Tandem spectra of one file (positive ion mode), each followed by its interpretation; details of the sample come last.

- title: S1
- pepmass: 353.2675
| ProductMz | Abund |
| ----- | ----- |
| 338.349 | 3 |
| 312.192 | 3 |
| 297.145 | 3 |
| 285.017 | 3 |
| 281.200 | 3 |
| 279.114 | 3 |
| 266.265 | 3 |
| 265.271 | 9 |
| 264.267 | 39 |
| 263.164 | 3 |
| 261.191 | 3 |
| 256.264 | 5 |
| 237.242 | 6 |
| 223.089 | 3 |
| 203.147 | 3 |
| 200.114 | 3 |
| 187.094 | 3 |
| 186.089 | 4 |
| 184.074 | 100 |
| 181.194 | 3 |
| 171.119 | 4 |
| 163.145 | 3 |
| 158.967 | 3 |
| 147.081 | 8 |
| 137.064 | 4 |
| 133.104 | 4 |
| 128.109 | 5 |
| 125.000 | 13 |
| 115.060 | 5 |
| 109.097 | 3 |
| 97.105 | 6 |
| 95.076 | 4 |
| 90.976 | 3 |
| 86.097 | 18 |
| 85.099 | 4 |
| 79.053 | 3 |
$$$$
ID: By mass alone: 128.109 C7H14NO+, 86.097 C5H12N+. RT 415 s.

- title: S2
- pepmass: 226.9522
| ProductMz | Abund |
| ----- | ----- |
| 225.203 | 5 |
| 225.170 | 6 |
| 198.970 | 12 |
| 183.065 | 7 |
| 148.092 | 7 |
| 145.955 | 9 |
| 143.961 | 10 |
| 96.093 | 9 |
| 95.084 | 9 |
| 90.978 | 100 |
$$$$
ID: Likely salt cluster ion: C3H3O6Na4+. A better scan would help confirm this. RT 417 s.

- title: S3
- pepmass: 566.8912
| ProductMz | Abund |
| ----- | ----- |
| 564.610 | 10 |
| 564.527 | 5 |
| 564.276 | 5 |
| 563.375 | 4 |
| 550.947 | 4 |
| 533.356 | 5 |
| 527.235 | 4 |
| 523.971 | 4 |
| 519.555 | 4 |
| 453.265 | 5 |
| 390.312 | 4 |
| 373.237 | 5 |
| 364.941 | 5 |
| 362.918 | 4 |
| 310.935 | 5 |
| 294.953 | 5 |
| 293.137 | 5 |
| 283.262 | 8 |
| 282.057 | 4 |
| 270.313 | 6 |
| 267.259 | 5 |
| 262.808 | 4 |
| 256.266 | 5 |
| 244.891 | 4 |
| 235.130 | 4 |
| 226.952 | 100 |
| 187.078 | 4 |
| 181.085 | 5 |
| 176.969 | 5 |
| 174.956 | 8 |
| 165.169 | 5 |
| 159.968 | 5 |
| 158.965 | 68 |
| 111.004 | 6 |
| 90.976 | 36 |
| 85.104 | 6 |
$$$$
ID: Likely salt cluster ion: C8O8F12Na5+. A better scan would help confirm this. RT 417 s.

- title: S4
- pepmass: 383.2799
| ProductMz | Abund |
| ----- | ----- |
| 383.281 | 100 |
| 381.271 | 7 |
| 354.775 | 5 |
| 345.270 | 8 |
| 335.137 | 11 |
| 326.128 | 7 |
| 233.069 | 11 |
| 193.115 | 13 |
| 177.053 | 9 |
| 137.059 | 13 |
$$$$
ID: Best ion formula, uncertain: C22H39O5+. A better scan would help confirm this. RT 416 s.

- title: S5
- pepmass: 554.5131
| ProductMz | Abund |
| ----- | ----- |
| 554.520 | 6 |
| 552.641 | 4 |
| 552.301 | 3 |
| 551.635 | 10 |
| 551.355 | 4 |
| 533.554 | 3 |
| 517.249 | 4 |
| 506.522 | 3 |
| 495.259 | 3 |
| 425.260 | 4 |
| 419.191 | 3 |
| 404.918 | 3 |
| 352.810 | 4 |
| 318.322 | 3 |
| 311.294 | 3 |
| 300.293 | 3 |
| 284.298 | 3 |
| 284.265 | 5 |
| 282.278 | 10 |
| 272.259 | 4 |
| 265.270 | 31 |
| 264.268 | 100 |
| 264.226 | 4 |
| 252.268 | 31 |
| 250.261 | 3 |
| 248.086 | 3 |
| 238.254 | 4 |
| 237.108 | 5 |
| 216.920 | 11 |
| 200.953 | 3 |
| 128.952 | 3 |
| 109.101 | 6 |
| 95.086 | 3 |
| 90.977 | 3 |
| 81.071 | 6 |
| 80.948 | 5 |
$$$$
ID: A weak lead: Cer 34:1;O3, C34H67NO4, [M+H]+. RT 418 s.
Peaks: m/z 554.520 C34H68NO4+ (precursor); m/z 264.268 C18H34N+; m/z 252.268 C17H34N+; m/z 109.101 C8H13+; m/z 81.071 C6H9+

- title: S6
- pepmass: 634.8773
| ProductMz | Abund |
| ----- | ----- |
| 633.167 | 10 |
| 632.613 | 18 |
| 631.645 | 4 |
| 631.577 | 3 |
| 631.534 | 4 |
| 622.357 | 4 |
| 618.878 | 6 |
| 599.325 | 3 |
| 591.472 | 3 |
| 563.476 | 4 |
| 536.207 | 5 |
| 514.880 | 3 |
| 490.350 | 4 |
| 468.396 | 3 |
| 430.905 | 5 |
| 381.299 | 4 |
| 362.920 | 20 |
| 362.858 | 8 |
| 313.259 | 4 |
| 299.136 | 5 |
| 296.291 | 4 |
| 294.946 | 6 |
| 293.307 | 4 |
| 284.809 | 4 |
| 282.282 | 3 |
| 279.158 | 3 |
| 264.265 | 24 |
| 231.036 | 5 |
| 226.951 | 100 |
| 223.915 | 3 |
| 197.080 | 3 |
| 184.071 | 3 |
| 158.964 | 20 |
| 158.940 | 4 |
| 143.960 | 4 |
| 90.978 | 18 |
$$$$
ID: Reads as inorganic or metal-containing ion. A better scan would help confirm this. RT 416 s.

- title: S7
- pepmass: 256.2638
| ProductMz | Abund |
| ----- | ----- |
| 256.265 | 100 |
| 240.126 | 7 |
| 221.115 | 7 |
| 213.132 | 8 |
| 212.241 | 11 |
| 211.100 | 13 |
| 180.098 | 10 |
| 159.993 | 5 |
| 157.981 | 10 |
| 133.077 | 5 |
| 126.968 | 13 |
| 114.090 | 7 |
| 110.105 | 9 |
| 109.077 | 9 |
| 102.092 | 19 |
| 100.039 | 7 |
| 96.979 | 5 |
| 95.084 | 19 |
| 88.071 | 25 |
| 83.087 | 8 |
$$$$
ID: Ion formula C16H34NO+; adduct and structure open. A better scan would help confirm this. RT 415 s.

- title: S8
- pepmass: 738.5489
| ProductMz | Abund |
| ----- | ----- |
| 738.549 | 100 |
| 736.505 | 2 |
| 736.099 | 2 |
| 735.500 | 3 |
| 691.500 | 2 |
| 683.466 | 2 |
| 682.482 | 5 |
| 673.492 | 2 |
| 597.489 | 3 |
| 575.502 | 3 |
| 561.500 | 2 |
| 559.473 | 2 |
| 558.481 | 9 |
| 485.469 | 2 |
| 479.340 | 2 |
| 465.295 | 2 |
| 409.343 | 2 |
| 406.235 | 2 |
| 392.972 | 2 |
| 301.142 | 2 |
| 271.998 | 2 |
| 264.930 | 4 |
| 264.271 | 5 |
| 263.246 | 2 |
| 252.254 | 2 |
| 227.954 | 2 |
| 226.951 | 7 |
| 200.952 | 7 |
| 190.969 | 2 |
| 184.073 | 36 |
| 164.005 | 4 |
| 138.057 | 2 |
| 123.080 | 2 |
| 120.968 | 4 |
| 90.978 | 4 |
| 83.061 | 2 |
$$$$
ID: Probably PC O-34:5, C42H76NO7P, as [M+H]+. A better scan would help confirm this. RT 415 s.
Peaks: m/z 738.549 C42H77NO7P+ (precursor); m/z 682.482 C38H69NO7P+; m/z 561.500 C33H70O4P+; m/z 559.473 C36H63O4+; m/z 409.343 C22H50O4P+; m/z 406.235 C19H37NO6P+; m/z 264.271 C18H34N+; m/z 184.073 C5H15NO4P+; m/z 138.057 C7H8NO2+; m/z 123.080 C8H11O+; m/z 120.968 C2H2O4P+

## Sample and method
Species: Prevotella oralis
Acquired on: maXis
Sample metadata: extract: methanol; method: polar C18 reverse phase, positive ESI, maXis Q-ToF; medium: fecal culture medium with bile salts; time: 72 h anaerobic incubation; strain: Prevotella oralis HGA0225; material: bacterial culture
Project: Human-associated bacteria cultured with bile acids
